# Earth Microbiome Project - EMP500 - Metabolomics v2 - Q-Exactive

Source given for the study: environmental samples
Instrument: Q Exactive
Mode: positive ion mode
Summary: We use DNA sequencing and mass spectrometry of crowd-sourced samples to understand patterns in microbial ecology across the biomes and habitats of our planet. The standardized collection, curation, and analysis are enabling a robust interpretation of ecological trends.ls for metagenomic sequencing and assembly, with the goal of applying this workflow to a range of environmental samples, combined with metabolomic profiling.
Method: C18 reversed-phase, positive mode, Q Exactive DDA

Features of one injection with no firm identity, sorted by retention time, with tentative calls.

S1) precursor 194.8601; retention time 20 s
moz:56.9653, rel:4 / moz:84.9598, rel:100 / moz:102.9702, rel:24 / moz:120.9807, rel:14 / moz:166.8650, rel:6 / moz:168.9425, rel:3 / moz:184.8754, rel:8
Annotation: Reads as inorganic or metal-containing ion. (p = 0.80)

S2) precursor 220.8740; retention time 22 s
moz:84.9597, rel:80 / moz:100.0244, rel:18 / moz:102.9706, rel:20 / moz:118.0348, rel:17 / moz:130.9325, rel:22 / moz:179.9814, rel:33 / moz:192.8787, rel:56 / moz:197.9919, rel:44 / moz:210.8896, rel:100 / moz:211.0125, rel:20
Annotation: Reads as inorganic or metal-containing ion. (p = 0.80)

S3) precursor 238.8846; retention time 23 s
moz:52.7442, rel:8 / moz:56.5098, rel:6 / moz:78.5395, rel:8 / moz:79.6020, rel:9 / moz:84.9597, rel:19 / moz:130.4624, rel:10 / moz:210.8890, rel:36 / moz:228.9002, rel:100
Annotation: Reads as inorganic or metal-containing ion. (p = 0.80)

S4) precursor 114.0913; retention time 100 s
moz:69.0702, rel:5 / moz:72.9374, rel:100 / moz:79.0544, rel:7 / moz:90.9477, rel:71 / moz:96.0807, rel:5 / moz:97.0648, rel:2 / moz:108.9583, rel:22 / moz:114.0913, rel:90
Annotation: Ion formula probably C6H12NO+. Some main peaks are unassigned, so the spectrum may be mixed.

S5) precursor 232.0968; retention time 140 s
moz:208.9541, rel:4 / moz:216.0660, rel:16, ion:C12H10NO3+ loss of CH4 / moz:217.0726, rel:13, ion:C12H11NO3+• / moz:232.0967, rel:100, ion:C13H14NO3+ (precursor)
Annotation: C13H14NO3+; most likely C13H13NO3 as [M+H]+. No structure assigned. (p = 0.87)

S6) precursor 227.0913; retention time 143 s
moz:73.0286, rel:38, ion:C3H5O2+ loss of C8H10O3 / moz:86.0963, rel:5 / moz:90.9767, rel:10 / moz:123.0440, rel:6, ion:C7H7O2+ loss of C4H8O3 / moz:140.0467, rel:47, ion:C7H8O3+• / moz:155.0701, rel:64, ion:C8H11O3+ from *c1cc(OC)c(O)c(OC)c1 / moz:167.0697, rel:17, ion:C9H11O3+ loss of C2H4O2 / moz:181.0493, rel:100, ion:C9H9O4+ loss of C2H6O / moz:209.0813, rel:24, ion:C11H13O4+ loss of H2O / moz:227.0916, rel:14, ion:C11H15O5+ (precursor)
Annotation: Likely COc1cc(C(=O)CCO)cc(OC)c1O (C11H14O5, [M+H]+). (p = 0.73).
Ranked candidates for C11H14O5 [M+H]+: 73% COc1cc(C(=O)CCO)cc(OC)c1O | 27% none of these

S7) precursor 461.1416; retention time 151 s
moz:86.0963, rel:2 / moz:205.0470, rel:100, ion:C9H10NaO4+ / moz:266.0764, rel:19, ion:C11H15NaO6+• / moz:267.0832, rel:3 / moz:461.1421, rel:39, ion:C21H26NaO10+ (precursor)
Annotation: C21H26NaO10+; most likely C21H26O10 as [M+Na]+. No structure assigned. (p = 0.88).
Ranked candidates for C21H26O10 [M+Na]+: 23% COc1cc(C(=O)C(CO)Oc2c(OC)cc(C(O)C(O)CO)cc2OC)ccc1O (in silico) | 77% none of these

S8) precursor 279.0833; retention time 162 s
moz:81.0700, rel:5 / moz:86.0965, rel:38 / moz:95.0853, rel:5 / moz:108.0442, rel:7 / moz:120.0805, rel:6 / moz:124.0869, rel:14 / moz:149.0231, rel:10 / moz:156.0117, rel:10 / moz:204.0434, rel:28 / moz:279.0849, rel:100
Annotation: Low-mass fragments fit 124.0869 C6H10N3+, 120.0805 C8H10N+, 108.0442 C6H6NO+, 95.0853 C7H11+, 81.0700 C6H9+. Formula: undetermined. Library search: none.

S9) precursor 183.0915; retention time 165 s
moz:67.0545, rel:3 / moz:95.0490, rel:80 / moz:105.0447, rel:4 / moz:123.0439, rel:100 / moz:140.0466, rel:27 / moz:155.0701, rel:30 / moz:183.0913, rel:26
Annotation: Formula: undetermined. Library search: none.

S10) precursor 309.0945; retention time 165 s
moz:52.9201, rel:4 / moz:104.1367, rel:4 / moz:204.0391, rel:24, ion:C9H9NaO4+• / moz:234.0857, rel:8, ion:C11H15NaO4+• / moz:277.0675, rel:66, ion:C12H14NaO6+ loss of CH4O / moz:289.2207, rel:6 / moz:309.0944, rel:100, ion:C13H18NaO7+ (precursor)
Annotation: Ion formula probably C13H18NaO7+. (p = 0.82)

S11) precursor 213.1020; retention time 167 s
moz:73.0647, rel:2 / moz:101.1072, rel:3 / moz:107.0490, rel:16, ion:C7H7O+ loss of C6H6N2 / moz:125.0597, rel:3 / moz:135.0806, rel:5, ion:C9H11O+ loss of C4H2N2 / moz:163.0754, rel:13 / moz:167.0703, rel:34 / moz:195.0913, rel:100, ion:C13H11N2+ loss of H2O / moz:195.1493, rel:7 / moz:213.1016, rel:35, ion:C13H13N2O+ (precursor)
Annotation: Tentatively 2-(9H-beta-Carbolin-1-yl)ethanol, OCCc1nccc2c1[nH]c1ccccc12 (C13H12N2O, [M+H]+). (p = 0.55).
Ranked candidates for C13H12N2O [M+H]+: 55% 2-(9H-beta-Carbolin-1-yl)ethanol, OCCc1nccc2c1[nH]c1ccccc12 | 45% none of these

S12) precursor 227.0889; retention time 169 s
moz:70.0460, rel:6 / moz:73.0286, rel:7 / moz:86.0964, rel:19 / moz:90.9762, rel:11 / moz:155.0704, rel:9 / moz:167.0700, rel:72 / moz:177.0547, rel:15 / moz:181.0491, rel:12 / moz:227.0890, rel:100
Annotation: Low-mass fragments fit 155.0704 C8H11O3+, 73.0286 C3H5O2+. Formula: undetermined. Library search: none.

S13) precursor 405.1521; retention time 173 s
moz:139.9531, rel:7 / moz:167.0699, rel:15, ion:C9H11O3+ / moz:206.0545, rel:11, ion:C9H11NaO4+• / moz:249.1116, rel:100, ion:C14H17O4+ loss of C5H9NaO4 / moz:256.0706, rel:23, ion:C13H13NaO4+• / moz:271.0944, rel:54, ion:C14H16NaO4+ loss of C5H10O4 / moz:289.1050, rel:47, ion:C14H18NaO5+ loss of C5H8O3 / moz:405.1487, rel:31, ion:C19H26NaO8+ (precursor)
Annotation: Ion formula probably C19H26NaO8+. (p = 0.71)

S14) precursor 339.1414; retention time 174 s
moz:65.0798, rel:2 / moz:104.0943, rel:2 / moz:151.0385, rel:3 / moz:189.0531, rel:4, ion:C9H10NaO3+ loss of C6H14O4 / moz:219.0621, rel:5, ion:C10H12NaO4+ loss of C5H12O3 / moz:234.0862, rel:100, ion:C11H15NaO4+• / moz:307.1151, rel:30, ion:C14H20NaO6+ loss of CH4O / moz:316.2469, rel:3 / moz:339.1419, rel:45, ion:C15H24NaO7+ (precursor)
Annotation: Ion formula probably C15H24NaO7+. (p = 0.75)

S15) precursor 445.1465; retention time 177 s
moz:150.0915, rel:3 / moz:190.1222, rel:2 / moz:192.8430, rel:2 / moz:205.0468, rel:6, ion:C9H10NaO4+ / moz:218.0551, rel:4, ion:C10H11NaO4+• / moz:235.0565, rel:2 / moz:248.0645, rel:12, ion:C11H13NaO5+• / moz:250.0807, rel:7, ion:C11H15NaO5+• / moz:415.1357, rel:14, ion:C20H24NaO8+ loss of CH2O / moz:445.1461, rel:100, ion:C21H26NaO9+ (precursor)
Annotation: Ion formula probably C21H26NaO9+. This spectrum alone may not be enough to confirm it. (p = 0.61).
Ranked candidates for C21H26O9 [M+Na]+: 24% COc1cc(C(O)C(CO)Oc2c(OC)cc(C(=O)CCO)cc2OC)ccc1O | 76% none of these

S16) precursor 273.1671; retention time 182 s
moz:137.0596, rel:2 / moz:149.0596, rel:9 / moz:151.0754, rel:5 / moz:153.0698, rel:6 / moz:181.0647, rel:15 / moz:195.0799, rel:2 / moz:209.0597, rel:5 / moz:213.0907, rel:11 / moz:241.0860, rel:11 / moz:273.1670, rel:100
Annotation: Ion formula C12H26NaO5+; adduct and structure open. Another ion of the same compound would help confirm this.

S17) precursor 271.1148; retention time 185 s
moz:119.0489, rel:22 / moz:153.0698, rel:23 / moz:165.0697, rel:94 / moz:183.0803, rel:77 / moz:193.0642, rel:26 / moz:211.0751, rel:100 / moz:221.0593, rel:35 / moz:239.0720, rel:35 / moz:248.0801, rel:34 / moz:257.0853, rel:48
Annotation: Likely calcium adduct ion: CaC11H23N2OS+. (p = 0.51)

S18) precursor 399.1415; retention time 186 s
moz:64.9728, rel:4 / moz:66.0266, rel:4 / moz:137.0596, rel:100, ion:C8H9O2+ / moz:165.1931, rel:5 / moz:202.0593, rel:24, ion:C10H11NaO3+• / moz:229.0854, rel:6, ion:C14H13O3+ loss of C6H11NaO4 / moz:257.0804, rel:6, ion:C15H13O4+ loss of C5H11NaO3 / moz:275.0917, rel:7, ion:C15H15O5+ loss of C5H9NaO2 / moz:287.9270, rel:6 / moz:399.1427, rel:93, ion:C20H24NaO7+ (precursor)
Annotation: Ion formula probably C20H24NaO7+. (p = 0.67)

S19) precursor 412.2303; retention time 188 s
moz:98.0202, rel:3 / moz:146.9284, rel:3 / moz:180.9773, rel:4 / moz:309.1662, rel:21, ion:C15H26NaO5+ loss of C4H9NO2 / moz:318.1307, rel:4 / moz:325.1620, rel:100, ion:C15H26NaO6+ loss of C4H9NO / moz:353.1561, rel:18, ion:C16H26NaO7+ loss of C3H9N / moz:358.2924, rel:4 / moz:371.1095, rel:5 / moz:412.2301, rel:28, ion:C19H35NNaO7+ (precursor)
Annotation: Ion formula probably C19H35NNaO7+. Another ion of the same compound would help confirm this. (p = 0.56)

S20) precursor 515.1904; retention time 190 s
moz:137.0597, rel:24, ion:C8H9O2+ / moz:149.0597, rel:36, ion:C9H9O2+ / moz:151.0389, rel:62, ion:C8H7O3+ / moz:167.0701, rel:8, ion:C9H11O3+ / moz:177.0544, rel:100, ion:C10H9O3+ / moz:241.0858, rel:8, ion:C15H13O3+ / moz:271.0966, rel:17, ion:C16H15O4+ / moz:273.1116, rel:23, ion:C16H17O4+ / moz:299.0905, rel:6, ion:C17H15O5+ / moz:301.1070, rel:6, ion:C17H17O5+
Annotation: Tentatively COc1cc(C(CO)C(=O)c2ccc(OC(CO)C(O)c3ccc(O)c(OC)c3)c(OC)c2)ccc1O or a related isomer (C27H30O10, [M+H]+). (p = 0.50).
Ranked candidates for C27H30O10 [M+H]+: 34% COc1cc(C(CO)C(=O)c2ccc(OC(CO)C(O)c3ccc(O)c(OC)c3)c(OC)c2)ccc1O | 66% none of these

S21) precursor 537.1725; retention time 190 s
moz:53.9625, rel:4 / moz:175.0363, rel:100, ion:C8H8NaO3+ / moz:181.0483, rel:6 / moz:194.0778, rel:5 / moz:205.0449, rel:5 / moz:223.0236, rel:5, ion:C10H7O6+ / moz:507.1615, rel:14, ion:C26H28NaO9+ loss of CH2O / moz:537.1731, rel:71, ion:C27H30NaO10+ (precursor)
Annotation: C27H30NaO10+; most likely C27H30O10 as [M+Na]+. No structure assigned. Another ion of the same compound would help confirm this. (p = 0.75)

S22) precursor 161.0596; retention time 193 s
moz:79.0542, rel:10, ion:C6H7+ loss of C4H2O2 / moz:91.0541, rel:5, ion:C7H7+ loss of C3H2O2 / moz:103.0541, rel:12, ion:C8H7+ loss of C2H2O2 / moz:105.0698, rel:71, ion:C8H9+ loss of C2O2 / moz:115.0541, rel:18, ion:C9H7+ loss of CH2O2 / moz:118.0412, rel:12, ion:C8H6O+• / moz:131.0489, rel:4, ion:C9H7O+ loss of CH2O / moz:133.0646, rel:61, ion:C9H9O+ loss of CO / moz:146.0361, rel:40, ion:C9H6O2+• / moz:161.0595, rel:100, ion:C10H9O2+ (precursor)
Annotation: Tentatively 2-Methoxycinnamic acid, COc1ccccc1C=CC(=O)O (C10H10O3, [M+H-H2O]+). (p = 0.65).
Ranked candidates for C10H10O3 [M+H-H2O]+: 65% 2-Methoxycinnamic acid, COc1ccccc1C=CC(=O)O | 8% Coniferyl aldehyde, COc1cc(C=CC=O)ccc1O | 3% 2-ethenyl-6-methoxybenzoic acid, C=Cc1cccc(OC)c1C(=O)O | 3% 3-(methoxymethylidene)-1-benzofuran-2-ol, COC=C1c2ccccc2OC1O | 21% none of these

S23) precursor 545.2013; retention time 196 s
moz:79.0543, rel:9, ion:C6H7+ / moz:107.0488, rel:20, ion:C7H7O+ / moz:121.0652, rel:7, ion:C8H9O+ / moz:135.0437, rel:27, ion:C8H7O2+ / moz:137.0599, rel:17, ion:C8H9O2+ / moz:149.0596, rel:19, ion:C9H9O2+ / moz:151.0388, rel:10, ion:C8H7O3+ / moz:167.0701, rel:100, ion:C9H11O3+ / moz:183.0658, rel:5, ion:C9H11O4+ / moz:301.1075, rel:20, ion:C17H17O5+
Annotation: C28H33O11+; most likely C28H32O11 as [M+H]+. No structure assigned. (p = 0.77)

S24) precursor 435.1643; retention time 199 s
moz:159.0802, rel:7, ion:C11H11O+ / moz:167.0703, rel:16, ion:C9H11O3+ / moz:187.0750, rel:10, ion:C12H11O2+ / moz:203.0703, rel:10, ion:C12H11O3+ / moz:215.0700, rel:10, ion:C13H11O3+ / moz:218.0940, rel:9 / moz:241.0850, rel:7, ion:C15H13O3+ loss of C7H14O6 / moz:249.1120, rel:100, ion:C14H17O4+ loss of C8H10O5 / moz:371.0738, rel:7 / moz:403.0980, rel:7
Annotation: Ion formula probably C22H27O9+. (p = 0.53)

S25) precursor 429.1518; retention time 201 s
moz:167.0701, rel:17, ion:C9H11O3+ / moz:217.0453, rel:5 / moz:232.0705, rel:100, ion:C11H13NaO4+• / moz:233.0780, rel:2 / moz:259.0967, rel:3 / moz:287.0909, rel:2 / moz:429.1518, rel:74, ion:C21H26NaO8+ (precursor)
Annotation: Tentatively COc1cc(C(O)C(CO)Oc2c(OC)cc(C=CCO)cc2OC)ccc1O (C21H26O8, [M+Na]+). (p = 0.57).
Ranked candidates for C21H26O8 [M+Na]+: 57% COc1cc(C(O)C(CO)Oc2c(OC)cc(C=CCO)cc2OC)ccc1O | 4% COc1ccc(C(O)C(CO)Oc2c(OC)cc(C=CCO)cc2OC)cc1O | 39% none of these

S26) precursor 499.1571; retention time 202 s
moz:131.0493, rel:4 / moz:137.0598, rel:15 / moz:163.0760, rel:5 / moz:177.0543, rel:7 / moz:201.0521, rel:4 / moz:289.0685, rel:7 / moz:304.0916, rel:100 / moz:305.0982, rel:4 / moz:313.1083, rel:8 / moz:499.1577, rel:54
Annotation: Low-mass fragments fit 137.0598 C8H9O2+. Formula: undetermined. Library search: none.

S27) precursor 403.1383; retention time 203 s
moz:107.0491, rel:6, ion:C7H7O+ / moz:133.0648, rel:3 / moz:161.0596, rel:7, ion:C10H9O2+ / moz:167.0702, rel:15, ion:C9H11O3+ / moz:181.0493, rel:100, ion:C9H9O4+ / moz:193.0852, rel:8, ion:C11H13O3+ / moz:209.0806, rel:44, ion:C11H13O4+ loss of C10H10O4 / moz:221.0807, rel:23, ion:C12H13O4+ loss of C9H10O4 / moz:249.0760, rel:7, ion:C13H13O5+ loss of C8H10O3 / moz:403.1381, rel:18, ion:C21H23O8+ (precursor)
Annotation: C21H23O8+; most likely C21H22O8 as [M+H]+. No structure assigned. (p = 0.79)

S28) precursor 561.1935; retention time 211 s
moz:118.9770, rel:6 / moz:205.0473, rel:100, ion:C9H10NaO4+ / moz:218.0549, rel:8 / moz:230.0550, rel:7 / moz:256.7285, rel:6 / moz:323.1079, rel:9 / moz:337.1217, rel:7 / moz:456.1394, rel:21, ion:C22H25NaO9+• / moz:529.1713, rel:11 / moz:561.1926, rel:18, ion:C26H34NaO12+ (precursor)
Annotation: Ion formula probably C26H34NaO12+. (p = 0.59)

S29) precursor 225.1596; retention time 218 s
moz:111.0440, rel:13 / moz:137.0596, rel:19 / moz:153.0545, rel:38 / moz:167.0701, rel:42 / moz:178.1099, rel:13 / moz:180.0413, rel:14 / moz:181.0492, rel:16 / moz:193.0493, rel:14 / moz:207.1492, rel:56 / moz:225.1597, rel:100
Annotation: Ion formula probably C12H21N2O2+.

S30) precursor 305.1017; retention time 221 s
moz:151.0389, rel:100, ion:C8H7O3+ loss of C8H10O3 / moz:181.0494, rel:17, ion:C9H9O4+ loss of C7H8O2 / moz:305.1024, rel:12, ion:C16H17O6+ (precursor)
Annotation: C16H17O6+; most likely C16H16O6 as [M+H]+. No structure assigned. (p = 0.85).
Ranked candidates for C16H16O6 [M+H]+: 24% 2-[(3-hydroxy-4-methoxyphenyl)carbonyl]-3,5-dimethoxyphenol, COc1cc(O)c(C(=O)c2ccc(OC)c(O)c2)c(OC)c1 | 9% 4',6-dihydroxy-2,3',4-trimethoxybenzophenone, COc1cc(O)c(C(=O)c2ccc(O)c(OC)c2)c(OC)c1 | 5% CCOC(=O)c1coc(CC(=O)c2c(C)cc(O)cc2O)c1 | 5% COc1ccc(C(=O)C=CC2C(O)=CC(O)=CC2O)cc1O | 4% CCOC(=O)c1ccc(CC(=O)c2c(C)cc(O)cc2O)o1 | 53% none of these

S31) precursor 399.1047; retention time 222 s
moz:167.0700, rel:4, ion:C9H11O3+ / moz:176.0444, rel:13, ion:C8H9NaO3+• / moz:187.0363, rel:26, ion:C9H8NaO3+ / moz:201.0520, rel:35, ion:C10H10NaO3+ loss of C9H10O5 / moz:204.0392, rel:81, ion:C9H9NaO4+• / moz:217.0472, rel:6, ion:C10H10NaO4+ loss of C9H10O4 / moz:218.0548, rel:29, ion:C10H11NaO4+• / moz:219.0627, rel:25, ion:C10H12NaO4+ loss of C9H8O4 / moz:371.1098, rel:7, ion:C18H20NaO7+ loss of CO / moz:399.1042, rel:100, ion:C19H20NaO8+ (precursor)
Annotation: C19H20NaO8+; most likely C19H20O8 as [M+Na]+. No structure assigned. (p = 0.83).
Ranked candidates for C19H20O8 [M+Na]+: 9% COc1cc(C(=O)C(CO)Oc2c(OC)cc(C=O)cc2OC)ccc1O (in silico) | 8% COc1cc(C(=O)COc2c(OC)cc(C=O)cc2OC)cc(OC)c1O (in silico) | 3% COC1=CC(=O)C(CCCCCC2=C(O)C(=O)C(OC)=CC2=O)=C(O)C1=O | 80% none of these

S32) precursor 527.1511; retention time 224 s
moz:137.0597, rel:11, ion:C8H9O2+ / moz:167.0705, rel:14, ion:C9H11O3+ / moz:207.0648, rel:8, ion:C11H11O4+ / moz:217.0480, rel:16, ion:C10H10NaO4+ / moz:219.0630, rel:7, ion:C10H12NaO4+ / moz:231.0624, rel:18, ion:C11H12NaO4+ / moz:247.0580, rel:7, ion:C11H12NaO5+ / moz:248.0659, rel:7 / moz:302.0762, rel:100, ion:C14H15NaO6+• / moz:527.1520, rel:68, ion:C25H28NaO11+ (precursor)
Annotation: Ion formula probably C25H28NaO11+. (p = 0.79)

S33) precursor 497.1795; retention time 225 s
moz:137.0596, rel:100, ion:C8H9O2+ / moz:149.0597, rel:16, ion:C9H9O2+ / moz:151.0389, rel:9, ion:C8H7O3+ / moz:177.0545, rel:54, ion:C10H9O3+ / moz:277.0859, rel:12, ion:C18H13O3+ / moz:283.0966, rel:8, ion:C17H15O4+ / moz:302.0759, rel:35 / moz:311.0914, rel:28, ion:C18H15O5+ loss of C9H14O4 / moz:315.0862, rel:14, ion:C17H15O6+ loss of C10H14O3 / moz:433.1642, rel:24, ion:C26H25O6+ loss of CH2O2 + H2O
Annotation: C27H29O9+; most likely C27H28O9 as [M+H]+. No structure assigned. (p = 0.88)

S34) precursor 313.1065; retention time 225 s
moz:127.0364, rel:9 / moz:137.0596, rel:15, ion:C8H9O2+ loss of C10H8O3 / moz:161.0598, rel:23, ion:C10H9O2+ loss of C8H8O3 / moz:209.0783, rel:100 / moz:213.0733, rel:55 / moz:221.0599, rel:14, ion:C15H9O2+ loss of C3H8O3 / moz:225.0911, rel:27, ion:C15H13O2+ loss of C3H4O3 / moz:253.0859, rel:48, ion:C16H13O3+ loss of C2H4O2 / moz:281.0807, rel:24, ion:C17H13O4+ loss of CH4O / moz:285.1119, rel:19, ion:C17H17O4+ loss of CO
Annotation: Ion formula probably C18H17O5+. Another ion of the same compound would help confirm this. (p = 0.61)
